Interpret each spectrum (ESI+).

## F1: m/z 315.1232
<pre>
mz=313.2697 RelativeIntensity=0.199
mz=149.0612 RelativeIntensity=1.000 ann=C9H9O2+ (piece *CCOC(=O)c1ccccc1)
mz=105.0328 RelativeIntensity=0.611 ann=C7H5O+ benzoyl
mz=105.0162 RelativeIntensity=0.120
</pre>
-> Likely Diethylene glycol dibenzoate, O=C(OCCOCCOC(=O)c1ccccc1)c1ccccc1 (C18H18O5, [M+H]+). Class: Benzene and substituted derivatives. It comes off at 507 s.
Ranked candidates for C18H18O5 [M+H]+: Diethylene glycol dibenzoate, O=C(OCCOCCOC(=O)c1ccccc1)c1ccccc1, p=81%; not listed, p=19%

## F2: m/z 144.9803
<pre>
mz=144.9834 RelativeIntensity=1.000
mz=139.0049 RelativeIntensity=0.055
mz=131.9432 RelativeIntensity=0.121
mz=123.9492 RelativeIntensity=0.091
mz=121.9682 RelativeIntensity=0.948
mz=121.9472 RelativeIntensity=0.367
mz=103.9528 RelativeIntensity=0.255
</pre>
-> Likely formula C2H6ClO3P ([M+H]+, ion C2H7ClO3P+). Much of the strong signal is not assigned to this ion. It comes off at 593 s.

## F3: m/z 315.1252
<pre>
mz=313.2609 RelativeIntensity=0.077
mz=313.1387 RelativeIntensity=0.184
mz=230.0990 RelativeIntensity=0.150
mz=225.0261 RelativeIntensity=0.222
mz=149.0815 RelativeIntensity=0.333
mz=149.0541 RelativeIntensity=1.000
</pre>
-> Tentative composition C18H19O5+. This scan alone may not settle the call. Much of the strong signal is not assigned to this ion. It comes off at 540 s.

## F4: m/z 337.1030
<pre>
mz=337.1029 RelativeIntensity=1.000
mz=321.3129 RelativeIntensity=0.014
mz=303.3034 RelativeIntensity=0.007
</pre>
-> The ion is C18H18NaO5+. Another ion of the same compound would help confirm this. It comes off at 503 s.

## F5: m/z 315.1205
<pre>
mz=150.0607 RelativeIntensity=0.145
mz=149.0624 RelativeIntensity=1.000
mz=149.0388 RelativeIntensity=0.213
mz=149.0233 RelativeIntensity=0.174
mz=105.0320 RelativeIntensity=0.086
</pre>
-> Tentatively Diethylene glycol dibenzoate, O=C(OCCOCCOC(=O)c1ccccc1)c1ccccc1 (C18H18O5, [M+H]+). Much of the strong signal is not assigned to this ion. It comes off at 540 s.

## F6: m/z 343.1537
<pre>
mz=341.0518 RelativeIntensity=0.094
mz=325.1691 RelativeIntensity=0.214
mz=249.1794 RelativeIntensity=0.123
mz=164.0780 RelativeIntensity=0.466
mz=163.0769 RelativeIntensity=1.000 ann=C10H11O2+
mz=105.0344 RelativeIntensity=0.414 ann=C7H5O+
mz=96.0581 RelativeIntensity=0.256
</pre>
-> Tentatively Di(propylene glycol) dibenzoate, CC(COCC(C)OC(=O)c1ccccc1)OC(=O)c1ccccc1 (C20H22O5, [M+H]+). Class: Benzene and substituted derivatives. It comes off at 585 s.
Ranked candidates for C20H22O5 [M+H]+: Di(propylene glycol) dibenzoate, CC(COCC(C)OC(=O)c1ccccc1)OC(=O)c1ccccc1, p=59%; 2-(2-benzoyloxypropoxy)propyl benzoate, CC(COC(=O)c1ccccc1)OCC(C)OC(=O)c1ccccc1, p=11%; 3-(3-benzoyloxypropoxy)propyl benzoate, O=C(OCCCOCCCOC(=O)c1ccccc1)c1ccccc1, p=10%; 2-(1-benzoyloxypropan-2-yloxy)propyl benzoate, CC(COC(=O)c1ccccc1)OC(C)COC(=O)c1ccccc1, p=9%; not listed, p=11%

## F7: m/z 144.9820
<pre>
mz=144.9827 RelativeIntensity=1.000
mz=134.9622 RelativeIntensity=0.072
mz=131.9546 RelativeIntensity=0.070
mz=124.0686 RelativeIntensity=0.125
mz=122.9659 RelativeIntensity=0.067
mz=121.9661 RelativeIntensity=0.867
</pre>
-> Tentative composition C5H2N2NaS+. This scan alone may not settle the call. It comes off at 595 s.

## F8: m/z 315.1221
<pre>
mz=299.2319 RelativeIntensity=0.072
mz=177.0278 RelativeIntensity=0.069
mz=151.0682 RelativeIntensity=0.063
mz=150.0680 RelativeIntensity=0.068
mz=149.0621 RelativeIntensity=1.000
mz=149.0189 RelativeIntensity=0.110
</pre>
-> Tentative composition C18H19O5+. This scan alone may not settle the call. Much of the strong signal is not assigned to this ion. It comes off at 507 s.

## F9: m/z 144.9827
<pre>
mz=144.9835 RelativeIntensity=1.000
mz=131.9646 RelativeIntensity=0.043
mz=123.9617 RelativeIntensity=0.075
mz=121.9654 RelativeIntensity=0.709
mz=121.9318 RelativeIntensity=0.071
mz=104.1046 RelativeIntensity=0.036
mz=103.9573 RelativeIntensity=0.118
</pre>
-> Tentative composition C5H2N2NaS+. This scan alone may not settle the call. It comes off at 596 s.

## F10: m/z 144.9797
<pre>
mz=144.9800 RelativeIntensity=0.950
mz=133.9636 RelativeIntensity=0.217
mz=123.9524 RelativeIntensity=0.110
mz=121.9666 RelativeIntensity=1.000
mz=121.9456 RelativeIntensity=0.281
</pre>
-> Tentative composition C2H7ClO3P+. This scan alone may not settle the call. Much of the strong signal is not assigned to this ion. It comes off at 592 s.

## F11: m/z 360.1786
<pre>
mz=319.0661 RelativeIntensity=0.103
mz=251.9087 RelativeIntensity=0.103
mz=232.7728 RelativeIntensity=0.054
mz=164.0801 RelativeIntensity=0.349
mz=164.0494 RelativeIntensity=0.194
mz=163.0757 RelativeIntensity=1.000 ann=C10H11O2+
mz=105.0372 RelativeIntensity=0.269
</pre>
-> Tentatively Di(propylene glycol) dibenzoate, CC(COCC(C)OC(=O)c1ccccc1)OC(=O)c1ccccc1 (C20H22O5, [M+NH4]+). Class: Benzene and substituted derivatives. This scan alone may not settle the call. It comes off at 557 s.
Ranked candidates for C20H22O5 [M+NH4]+: Di(propylene glycol) dibenzoate, CC(COCC(C)OC(=O)c1ccccc1)OC(=O)c1ccccc1, p=56%; 2-(2-benzoyloxypropoxy)propyl benzoate, CC(COC(=O)c1ccccc1)OCC(C)OC(=O)c1ccccc1, p=10%; 2-(1-benzoyloxypropan-2-yloxy)propyl benzoate, CC(COC(=O)c1ccccc1)OC(C)COC(=O)c1ccccc1, p=5%; 3-(3-benzoyloxypropoxy)propyl benzoate, O=C(OCCCOCCCOC(=O)c1ccccc1)c1ccccc1, p=4%; not listed, p=25%

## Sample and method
Instrument: maXis
Study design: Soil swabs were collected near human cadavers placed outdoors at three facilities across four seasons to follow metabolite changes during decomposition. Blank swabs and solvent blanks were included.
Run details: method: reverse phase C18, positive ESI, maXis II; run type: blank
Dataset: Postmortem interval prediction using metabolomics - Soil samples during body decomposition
